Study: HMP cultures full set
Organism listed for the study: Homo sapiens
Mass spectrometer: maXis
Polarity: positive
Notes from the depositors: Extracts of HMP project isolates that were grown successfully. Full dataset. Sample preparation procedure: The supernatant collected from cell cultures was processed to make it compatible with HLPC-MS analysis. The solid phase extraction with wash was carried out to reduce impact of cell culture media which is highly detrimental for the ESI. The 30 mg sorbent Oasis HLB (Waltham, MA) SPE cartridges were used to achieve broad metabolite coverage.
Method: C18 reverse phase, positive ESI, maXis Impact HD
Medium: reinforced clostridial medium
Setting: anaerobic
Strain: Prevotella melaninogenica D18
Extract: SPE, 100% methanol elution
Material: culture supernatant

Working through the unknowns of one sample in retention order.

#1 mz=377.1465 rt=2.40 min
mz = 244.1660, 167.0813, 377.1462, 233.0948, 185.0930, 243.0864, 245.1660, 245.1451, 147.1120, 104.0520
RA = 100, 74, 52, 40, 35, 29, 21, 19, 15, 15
label = -, C8H11N2O2+, C17H21N4O6+ precursor, C15H11N3+•, C8H13N2O3+, -, C15H21N2O+, -, C6H15N2O2+, -
Interpretation: Tentative composition C17H21N4O6+. This scan alone may not settle the call. Estimated probability 0.85.

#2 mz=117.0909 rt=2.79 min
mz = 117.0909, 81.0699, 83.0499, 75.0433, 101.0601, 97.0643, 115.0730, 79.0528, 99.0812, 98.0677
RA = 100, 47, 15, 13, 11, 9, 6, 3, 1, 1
label = C6H13O2+ precursor, C6H9+ (loss of 2 H2O), C5H7O+ (loss of CH6O), C3H7O2+ (loss of C3H6), C5H9O2+ (loss of CH4), -, -, -, -, -
Interpretation: Ion C6H13O2+, likely [M+H]+ of C6H12O2; structure open. Estimated probability 0.87.
Possible structures for C6H12O2 [M+H]+ (probability): CCC(C)CC(=O)O, p=23% | hexanoate, CCCCCC(=O)O, p=14% | Methyl isovalerate, COC(=O)CC(C)C, p=14% | 4-Methylvaleric acid, CC(C)CCC(=O)O, p=12% | 2-Methylvaleric Acid, CCCC(C)C(=O)O, p=6% | not listed, p=31%

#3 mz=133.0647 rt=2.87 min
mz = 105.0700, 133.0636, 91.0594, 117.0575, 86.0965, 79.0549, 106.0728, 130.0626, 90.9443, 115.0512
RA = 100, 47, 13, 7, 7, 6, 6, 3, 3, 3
label = C8H9+ (loss of CO), C9H9O+ precursor, -, -, -, C6H7+ (loss of C3H2O), -, -, -, -
Interpretation: Tentative composition C9H9O+. This ion alone may not settle the call. Estimated probability 0.79.

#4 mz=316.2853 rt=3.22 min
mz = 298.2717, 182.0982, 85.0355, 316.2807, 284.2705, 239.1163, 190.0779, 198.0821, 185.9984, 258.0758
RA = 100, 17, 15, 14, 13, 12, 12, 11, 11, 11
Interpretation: The ion is C18H38NO3+.

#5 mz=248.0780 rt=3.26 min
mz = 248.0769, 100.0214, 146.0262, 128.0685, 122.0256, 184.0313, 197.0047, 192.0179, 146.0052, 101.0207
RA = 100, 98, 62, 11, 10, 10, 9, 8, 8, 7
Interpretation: Candidate ion formulas, none certain: C10H18NO2S2+ 0.11.

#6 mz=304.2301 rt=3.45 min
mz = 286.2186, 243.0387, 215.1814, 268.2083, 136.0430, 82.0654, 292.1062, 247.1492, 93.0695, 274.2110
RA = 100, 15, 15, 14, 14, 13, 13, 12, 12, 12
label = C16H32NOS+ (loss of H2O), -, C13H27S+ (loss of C3H7NO2), C16H30NS+ (loss of 2 H2O), C4H10NO2S+, C5H8N+, -, -, C7H9+, -
Interpretation: Tentative composition C16H34NO2S+. This scan alone may not settle the call. Estimated probability 0.77.

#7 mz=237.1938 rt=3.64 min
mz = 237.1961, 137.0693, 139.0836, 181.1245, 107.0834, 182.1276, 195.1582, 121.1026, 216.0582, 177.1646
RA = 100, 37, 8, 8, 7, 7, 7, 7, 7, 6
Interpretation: Not annotated.

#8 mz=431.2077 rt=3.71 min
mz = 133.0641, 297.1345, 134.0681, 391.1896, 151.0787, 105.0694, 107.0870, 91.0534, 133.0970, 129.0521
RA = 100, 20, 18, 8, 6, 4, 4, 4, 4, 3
label = C9H9O+, C15H21O6+, -, -, -, -, -, -, -, -
Interpretation: Tentative composition C24H31O7+. This scan alone may not settle the call. Estimated probability 0.76.

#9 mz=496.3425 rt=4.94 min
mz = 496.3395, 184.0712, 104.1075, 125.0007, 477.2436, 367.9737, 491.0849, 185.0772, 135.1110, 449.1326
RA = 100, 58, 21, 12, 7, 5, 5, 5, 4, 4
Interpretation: The ion is C24H51NO7P+.

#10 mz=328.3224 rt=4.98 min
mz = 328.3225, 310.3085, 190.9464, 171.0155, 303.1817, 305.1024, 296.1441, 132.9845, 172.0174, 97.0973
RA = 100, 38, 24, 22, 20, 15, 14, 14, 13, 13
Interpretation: Tentative composition C20H42NO2+. Some main peaks are unassigned, so the spectrum may be mixed.

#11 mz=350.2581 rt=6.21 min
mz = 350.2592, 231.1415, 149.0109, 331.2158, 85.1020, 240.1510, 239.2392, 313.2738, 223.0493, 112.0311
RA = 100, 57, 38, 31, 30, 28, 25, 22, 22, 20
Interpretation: Low-mass fragments fit 85.1020 C6H13+.

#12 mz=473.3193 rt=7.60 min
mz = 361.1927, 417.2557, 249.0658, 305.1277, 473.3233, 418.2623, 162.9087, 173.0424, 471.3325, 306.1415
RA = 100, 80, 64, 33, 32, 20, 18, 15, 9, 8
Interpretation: Mass differences fit C4H8 to 417.2557.

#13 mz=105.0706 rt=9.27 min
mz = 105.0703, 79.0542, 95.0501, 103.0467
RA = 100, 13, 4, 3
label = C8H9+ precursor, C6H7+ (loss of C2H2), -, -
Interpretation: Ion C8H9+, likely [M+H-H2O]+ of C8H10O; structure open. This scan alone may not settle the call. Estimated probability 0.77.
Possible structures for C8H10O [M+H-H2O]+ (probability): 4-Methylbenzyl alcohol, Cc1ccc(CO)cc1, p=12% | 1-Phenylethanol, CC(O)c1ccccc1, p=7% | 2-Phenylethanol, OCCc1ccccc1, p=6% | 2-Methylbenzyl alcohol, Cc1ccccc1CO, p=4% | 4-Ethylphenol, CCc1ccc(O)cc1, p=4% | not listed, p=67%
